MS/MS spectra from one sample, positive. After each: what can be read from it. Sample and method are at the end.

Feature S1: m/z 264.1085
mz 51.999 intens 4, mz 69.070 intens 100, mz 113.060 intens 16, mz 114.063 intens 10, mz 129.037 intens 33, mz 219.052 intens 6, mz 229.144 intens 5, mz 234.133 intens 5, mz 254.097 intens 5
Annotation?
Ranked ion formulas (unconfirmed): C11H22NO2S2+, score 0.74. The first would be C11H21NO2S2 as [M+H]+. Under C11H22NO2S2+: fragments: 219.052 C9H15O2S2+, 129.037 C6H9OS+, 113.060 C6H9O2+, 69.070 C5H9+. Eluted at 5.4 min.

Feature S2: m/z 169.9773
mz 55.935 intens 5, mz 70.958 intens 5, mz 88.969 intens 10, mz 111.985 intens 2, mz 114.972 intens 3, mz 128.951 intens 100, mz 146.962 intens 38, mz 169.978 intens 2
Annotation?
Reads as inorganic or metal-containing ion. Eluted at 5.3 min.

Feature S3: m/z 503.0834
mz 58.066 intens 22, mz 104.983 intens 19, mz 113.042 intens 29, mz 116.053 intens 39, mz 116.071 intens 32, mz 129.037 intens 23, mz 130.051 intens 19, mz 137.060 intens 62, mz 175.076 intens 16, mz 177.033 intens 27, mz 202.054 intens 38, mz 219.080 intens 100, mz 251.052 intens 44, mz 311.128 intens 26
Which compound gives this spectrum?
Low-mass fragments fit 130.051 C5H8NO3+, 116.071 C5H10NO2+, 58.066 C3H8N+. Eluted at 5.4 min.

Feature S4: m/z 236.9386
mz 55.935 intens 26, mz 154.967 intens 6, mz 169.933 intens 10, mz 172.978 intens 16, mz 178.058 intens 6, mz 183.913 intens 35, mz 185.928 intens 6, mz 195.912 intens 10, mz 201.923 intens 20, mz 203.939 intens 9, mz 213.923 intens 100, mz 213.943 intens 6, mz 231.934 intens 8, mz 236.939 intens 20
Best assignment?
Reads as inorganic or metal-containing ion. Eluted at 5.3 min.

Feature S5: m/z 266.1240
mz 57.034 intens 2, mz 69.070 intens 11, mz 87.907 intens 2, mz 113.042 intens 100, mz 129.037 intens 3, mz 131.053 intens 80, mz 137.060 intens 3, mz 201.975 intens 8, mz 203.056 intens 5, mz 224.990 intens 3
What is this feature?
Ion formula probably C10H20NO7+. This scan alone may not settle the call. Much of the strong signal is not assigned to this ion. Eluted at 5.4 min.

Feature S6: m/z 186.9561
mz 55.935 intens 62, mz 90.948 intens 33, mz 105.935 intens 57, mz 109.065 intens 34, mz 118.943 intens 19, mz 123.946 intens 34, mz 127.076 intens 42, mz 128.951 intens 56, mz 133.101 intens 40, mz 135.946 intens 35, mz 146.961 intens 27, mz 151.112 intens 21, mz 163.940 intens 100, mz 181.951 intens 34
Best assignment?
Reads as inorganic or metal-containing ion. Eluted at 5.3 min.

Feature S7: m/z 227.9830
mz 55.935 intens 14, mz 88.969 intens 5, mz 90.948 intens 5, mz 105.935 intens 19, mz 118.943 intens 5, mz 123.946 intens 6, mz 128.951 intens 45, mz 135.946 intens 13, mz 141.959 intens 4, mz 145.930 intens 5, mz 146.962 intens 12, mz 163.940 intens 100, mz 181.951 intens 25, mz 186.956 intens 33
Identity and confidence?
Reads as inorganic or metal-containing ion. Eluted at 5.3 min.

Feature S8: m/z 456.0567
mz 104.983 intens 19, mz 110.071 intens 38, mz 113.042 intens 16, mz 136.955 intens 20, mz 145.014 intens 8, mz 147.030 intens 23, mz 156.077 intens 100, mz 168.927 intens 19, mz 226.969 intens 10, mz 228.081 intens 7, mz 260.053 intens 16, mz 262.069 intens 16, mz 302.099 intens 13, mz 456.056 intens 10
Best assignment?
Ranked ion formulas (unconfirmed): C19H20N3NaO3PS2+, score 0.09. Low-mass fragments fit 156.077 C6H10N3O2+, 110.071 C5H8N3+. Eluted at 5.3 min.

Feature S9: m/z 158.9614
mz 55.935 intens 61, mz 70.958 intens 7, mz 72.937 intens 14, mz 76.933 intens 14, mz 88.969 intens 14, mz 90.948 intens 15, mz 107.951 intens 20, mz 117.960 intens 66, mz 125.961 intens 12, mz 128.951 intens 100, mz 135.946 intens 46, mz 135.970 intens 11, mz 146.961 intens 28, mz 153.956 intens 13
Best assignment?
Reads as inorganic or metal-containing ion. Eluted at 5.3 min.

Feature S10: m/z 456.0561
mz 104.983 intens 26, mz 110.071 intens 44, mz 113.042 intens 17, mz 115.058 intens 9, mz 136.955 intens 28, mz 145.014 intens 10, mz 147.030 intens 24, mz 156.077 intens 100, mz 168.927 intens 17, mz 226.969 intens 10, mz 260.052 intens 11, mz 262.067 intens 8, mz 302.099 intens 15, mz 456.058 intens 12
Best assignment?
Low-mass fragments fit 156.077 C6H10N3O2+, 145.014 C5H5O5+, 110.071 C5H8N3+. Eluted at 5.4 min.

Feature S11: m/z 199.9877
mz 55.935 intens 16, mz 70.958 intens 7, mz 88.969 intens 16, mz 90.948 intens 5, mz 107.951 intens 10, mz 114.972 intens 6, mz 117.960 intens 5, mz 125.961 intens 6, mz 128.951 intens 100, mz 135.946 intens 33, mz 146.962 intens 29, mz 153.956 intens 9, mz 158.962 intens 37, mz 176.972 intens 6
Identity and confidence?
Reads as inorganic or metal-containing ion. Eluted at 5.2 min.

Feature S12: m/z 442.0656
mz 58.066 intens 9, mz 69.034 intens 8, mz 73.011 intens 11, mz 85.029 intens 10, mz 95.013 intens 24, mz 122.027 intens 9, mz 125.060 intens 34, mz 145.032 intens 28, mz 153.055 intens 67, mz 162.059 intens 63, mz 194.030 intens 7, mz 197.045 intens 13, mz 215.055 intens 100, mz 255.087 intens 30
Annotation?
Ranked ion formulas (unconfirmed): C14H20NO13S+, score 0.19. Low-mass fragments fit 153.055 C8H9O3+, 125.060 C7H9O2+, 95.013 C5H3O2+, 85.029 C4H5O2+, 69.034 C4H5O+, 58.066 C3H8N+. Eluted at 5.2 min.

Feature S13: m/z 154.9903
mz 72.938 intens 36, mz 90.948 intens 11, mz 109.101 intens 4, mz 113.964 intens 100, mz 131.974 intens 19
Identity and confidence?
Reads as inorganic or metal-containing ion. Eluted at 5.4 min.

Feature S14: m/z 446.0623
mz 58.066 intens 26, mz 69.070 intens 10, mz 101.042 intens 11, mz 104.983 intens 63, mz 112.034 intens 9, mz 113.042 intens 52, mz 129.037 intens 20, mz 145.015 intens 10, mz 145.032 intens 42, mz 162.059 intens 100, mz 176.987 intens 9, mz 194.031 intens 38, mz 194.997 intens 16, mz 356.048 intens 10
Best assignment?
Ranked ion formulas (unconfirmed): C17H17N3NaO8S+, score 0.18. Low-mass fragments fit 69.070 C5H9+, 58.066 C3H8N+. Eluted at 5.4 min.

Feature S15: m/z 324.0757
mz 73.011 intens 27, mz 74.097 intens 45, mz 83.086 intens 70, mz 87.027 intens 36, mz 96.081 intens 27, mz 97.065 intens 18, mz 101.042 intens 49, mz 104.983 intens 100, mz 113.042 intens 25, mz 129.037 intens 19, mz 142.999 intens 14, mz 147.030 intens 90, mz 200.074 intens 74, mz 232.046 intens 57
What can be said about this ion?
Ion formula probably C12H22NO3S3+. Eluted at 5.4 min.
Fragment ions: m/z 232.046 C9H14NO2S2+ (C3H8OS lost) | m/z 200.074 C9H14NO2S+ | m/z 147.030 C6H11S2+ | m/z 142.999 C6H7S2+ | m/z 129.037 C6H9OS+ | m/z 113.042 C6H9S+ | m/z 104.983 C3H5S2+ | m/z 101.042 C5H9S+ | m/z 97.065 C6H9O+ | m/z 96.081 C6H10N+ | m/z 87.027 C4H7S+ | m/z 83.086 C6H11+ | m/z 74.097 C4H12N+ | m/z 73.011 C3H5S+

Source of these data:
Acquired on: Q Exactive
Material: Onions
Method: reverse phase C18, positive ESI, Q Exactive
Extract: methanol-water 1:1
Project: Burger ingredients common human diet
